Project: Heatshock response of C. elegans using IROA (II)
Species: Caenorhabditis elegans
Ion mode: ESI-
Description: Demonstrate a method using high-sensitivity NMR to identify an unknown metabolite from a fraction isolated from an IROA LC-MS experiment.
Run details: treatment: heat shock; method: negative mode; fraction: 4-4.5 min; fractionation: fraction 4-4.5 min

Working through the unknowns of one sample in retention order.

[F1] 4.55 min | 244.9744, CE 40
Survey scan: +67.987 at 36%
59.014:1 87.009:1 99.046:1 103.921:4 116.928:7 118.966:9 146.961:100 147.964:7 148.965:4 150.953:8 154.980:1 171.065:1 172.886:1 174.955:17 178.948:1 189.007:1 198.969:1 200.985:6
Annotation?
Reads as inorganic or metal-containing ion. Confidence 0.65.

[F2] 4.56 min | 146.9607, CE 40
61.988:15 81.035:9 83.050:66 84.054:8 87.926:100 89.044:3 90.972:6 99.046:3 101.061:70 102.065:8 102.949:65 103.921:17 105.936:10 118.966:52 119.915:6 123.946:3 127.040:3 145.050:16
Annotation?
Precursor loses CO to 118.966. The spectrum may be mixed.

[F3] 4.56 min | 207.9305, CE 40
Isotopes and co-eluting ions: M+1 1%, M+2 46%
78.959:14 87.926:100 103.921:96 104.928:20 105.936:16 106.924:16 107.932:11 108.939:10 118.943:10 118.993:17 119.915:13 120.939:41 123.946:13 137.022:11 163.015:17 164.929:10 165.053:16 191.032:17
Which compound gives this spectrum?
Reads as inorganic or metal-containing ion. Confidence 0.80.

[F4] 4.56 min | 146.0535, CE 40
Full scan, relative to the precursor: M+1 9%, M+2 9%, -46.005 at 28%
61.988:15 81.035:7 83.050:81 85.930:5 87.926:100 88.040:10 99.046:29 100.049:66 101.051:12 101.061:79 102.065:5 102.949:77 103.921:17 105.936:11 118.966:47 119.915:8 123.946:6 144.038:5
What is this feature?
Ion formula C6H9O4-; adduct and structure open. What was isolated is the M+1 isotope of that ion.

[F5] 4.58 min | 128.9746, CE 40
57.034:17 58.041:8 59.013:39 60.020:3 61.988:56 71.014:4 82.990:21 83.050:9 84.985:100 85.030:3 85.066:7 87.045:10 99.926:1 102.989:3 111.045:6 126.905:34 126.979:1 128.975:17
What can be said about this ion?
Precursor loses CO2 to 84.985. The spectrum may be mixed.

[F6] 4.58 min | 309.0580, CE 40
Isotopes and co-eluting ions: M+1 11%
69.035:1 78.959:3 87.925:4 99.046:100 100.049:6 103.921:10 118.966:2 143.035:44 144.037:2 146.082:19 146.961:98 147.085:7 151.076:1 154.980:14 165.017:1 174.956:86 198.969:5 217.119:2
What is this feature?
Unknown.

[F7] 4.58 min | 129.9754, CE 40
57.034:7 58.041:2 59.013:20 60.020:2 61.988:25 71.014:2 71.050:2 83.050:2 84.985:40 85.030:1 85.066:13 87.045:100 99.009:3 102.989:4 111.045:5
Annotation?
Unassigned. The spectrum may be mixed.

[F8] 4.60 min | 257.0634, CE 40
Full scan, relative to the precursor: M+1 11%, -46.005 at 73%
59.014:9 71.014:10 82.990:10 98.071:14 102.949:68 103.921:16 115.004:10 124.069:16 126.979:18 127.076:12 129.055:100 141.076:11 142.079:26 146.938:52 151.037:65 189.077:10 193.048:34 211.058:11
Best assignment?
Tentative composition C9H12F3O5-. This ion alone may not settle the call. Confidence 0.89.
Peaks: 59.014 C2H3O2-; 71.014 C3H3O2-; 115.004 C4H3O4-; 124.069 C8H9F-•; 127.076 C7H11O2-; 129.055 C6H9O3-; 151.037 C6H6F3O-; 193.048 C8H8F3O2- (CH2O2 + H2O lost); 211.058 C8H10F3O3- (CH2O2 lost)

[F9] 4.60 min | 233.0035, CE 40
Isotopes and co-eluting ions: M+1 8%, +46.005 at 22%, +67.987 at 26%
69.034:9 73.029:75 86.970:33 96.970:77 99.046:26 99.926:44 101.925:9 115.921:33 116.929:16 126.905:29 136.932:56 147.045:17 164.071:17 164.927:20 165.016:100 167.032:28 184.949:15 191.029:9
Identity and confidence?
Unknown.

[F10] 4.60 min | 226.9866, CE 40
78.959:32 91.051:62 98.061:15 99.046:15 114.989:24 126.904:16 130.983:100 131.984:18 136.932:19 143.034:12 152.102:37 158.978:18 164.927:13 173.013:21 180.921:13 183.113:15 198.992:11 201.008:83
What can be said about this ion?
No confident match or formula. The spectrum may be mixed.

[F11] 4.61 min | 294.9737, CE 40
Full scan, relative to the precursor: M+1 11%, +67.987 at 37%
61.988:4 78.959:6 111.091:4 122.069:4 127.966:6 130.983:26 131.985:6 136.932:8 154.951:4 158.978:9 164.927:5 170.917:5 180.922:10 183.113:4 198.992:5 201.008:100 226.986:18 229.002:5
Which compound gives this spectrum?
Reads as inorganic or metal-containing ion. Confidence 0.65.

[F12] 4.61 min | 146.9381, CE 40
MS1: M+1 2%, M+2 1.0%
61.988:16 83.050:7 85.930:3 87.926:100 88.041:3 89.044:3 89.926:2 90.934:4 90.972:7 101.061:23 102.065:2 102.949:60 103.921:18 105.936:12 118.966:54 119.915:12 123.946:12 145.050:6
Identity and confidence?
Reads as inorganic or metal-containing ion. Confidence 0.80.

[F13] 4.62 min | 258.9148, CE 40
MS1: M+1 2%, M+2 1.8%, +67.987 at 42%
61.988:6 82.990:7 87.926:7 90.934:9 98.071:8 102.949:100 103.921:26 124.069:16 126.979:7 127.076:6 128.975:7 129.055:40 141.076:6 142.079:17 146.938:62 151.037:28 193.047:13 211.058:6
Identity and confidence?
Reads as inorganic or metal-containing ion. Confidence 0.80.

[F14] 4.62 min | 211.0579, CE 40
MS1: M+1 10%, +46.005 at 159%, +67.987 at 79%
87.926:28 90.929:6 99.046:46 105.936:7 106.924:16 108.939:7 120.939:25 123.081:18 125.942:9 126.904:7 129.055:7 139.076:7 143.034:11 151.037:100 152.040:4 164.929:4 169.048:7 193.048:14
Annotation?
Tentative composition C8H12NaO5-. This ion alone may not settle the call. Confidence 0.87.
Peaks: 99.046 C5H7O2-; 129.055 C6H9O3- (C2H3NaO2 lost); 143.034 C6H7O4- (C2H5NaO lost); 151.037 C6H8NaO3- (C2H4O2 lost); 169.048 C6H10NaO4- (C2H2O lost); 193.048 C8H10NaO4- (H2O lost)

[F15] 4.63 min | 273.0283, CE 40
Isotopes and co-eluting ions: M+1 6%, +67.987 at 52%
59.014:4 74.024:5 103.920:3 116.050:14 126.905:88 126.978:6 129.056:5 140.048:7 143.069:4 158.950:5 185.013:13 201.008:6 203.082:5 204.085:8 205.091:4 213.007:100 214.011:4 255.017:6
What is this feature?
Precursor loses C2H4O2 to 213.007.

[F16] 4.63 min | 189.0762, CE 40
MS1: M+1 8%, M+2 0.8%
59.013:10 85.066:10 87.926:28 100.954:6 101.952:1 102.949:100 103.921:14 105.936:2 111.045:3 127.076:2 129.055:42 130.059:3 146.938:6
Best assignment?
Ion formula C8H13O5-; adduct and structure open. A better scan would help confirm this. Much of the strong signal is not assigned to this ion.

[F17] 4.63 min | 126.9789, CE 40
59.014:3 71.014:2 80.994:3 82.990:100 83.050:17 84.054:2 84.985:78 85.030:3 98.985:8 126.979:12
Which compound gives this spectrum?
Precursor loses CO2 to 82.990. The spectrum may be mixed.

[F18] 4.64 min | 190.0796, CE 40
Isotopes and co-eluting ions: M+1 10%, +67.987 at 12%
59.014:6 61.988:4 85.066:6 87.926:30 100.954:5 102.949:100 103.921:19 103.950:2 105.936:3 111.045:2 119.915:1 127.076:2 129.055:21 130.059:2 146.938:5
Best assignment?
Ion formula C8H13O5-; adduct and structure open. What was isolated is the M+1 isotope of that ion.

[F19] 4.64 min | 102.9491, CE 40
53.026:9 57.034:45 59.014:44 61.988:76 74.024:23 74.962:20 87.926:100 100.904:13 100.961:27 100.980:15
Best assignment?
No annotation. The spectrum may be mixed.

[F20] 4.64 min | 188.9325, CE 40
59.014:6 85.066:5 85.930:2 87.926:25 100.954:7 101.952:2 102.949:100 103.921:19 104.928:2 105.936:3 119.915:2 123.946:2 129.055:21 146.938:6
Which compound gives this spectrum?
Reads as inorganic or metal-containing ion. Confidence 0.80. The spectrum may be mixed.

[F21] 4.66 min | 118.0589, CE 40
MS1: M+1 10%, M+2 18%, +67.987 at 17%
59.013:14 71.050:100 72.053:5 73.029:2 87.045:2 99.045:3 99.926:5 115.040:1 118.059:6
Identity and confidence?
No confident match or formula.

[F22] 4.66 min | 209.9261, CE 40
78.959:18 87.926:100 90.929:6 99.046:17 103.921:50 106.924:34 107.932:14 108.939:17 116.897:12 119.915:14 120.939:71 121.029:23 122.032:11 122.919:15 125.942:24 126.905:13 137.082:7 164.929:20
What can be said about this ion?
Reads as inorganic or metal-containing ion. Confidence 0.80.

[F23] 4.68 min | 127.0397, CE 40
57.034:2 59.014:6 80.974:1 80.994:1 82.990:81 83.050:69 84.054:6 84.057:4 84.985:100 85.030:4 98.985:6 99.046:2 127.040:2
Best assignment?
Tentative composition C6H7O3-. The spectrum may be mixed.

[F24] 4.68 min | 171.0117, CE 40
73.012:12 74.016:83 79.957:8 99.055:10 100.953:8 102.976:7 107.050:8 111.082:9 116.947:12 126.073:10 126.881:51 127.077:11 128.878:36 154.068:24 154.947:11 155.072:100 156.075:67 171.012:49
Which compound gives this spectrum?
Ion formula C7H7O3S-; adduct and structure open. A better scan would help confirm this. Much of the strong signal is not assigned to this ion. The spectrum may be mixed.

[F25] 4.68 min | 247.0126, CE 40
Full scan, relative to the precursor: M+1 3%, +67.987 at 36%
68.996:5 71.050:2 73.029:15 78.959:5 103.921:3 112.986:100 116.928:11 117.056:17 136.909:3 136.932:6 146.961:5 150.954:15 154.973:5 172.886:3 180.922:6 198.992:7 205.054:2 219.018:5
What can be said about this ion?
Reads as inorganic or metal-containing ion. Confidence 0.65.
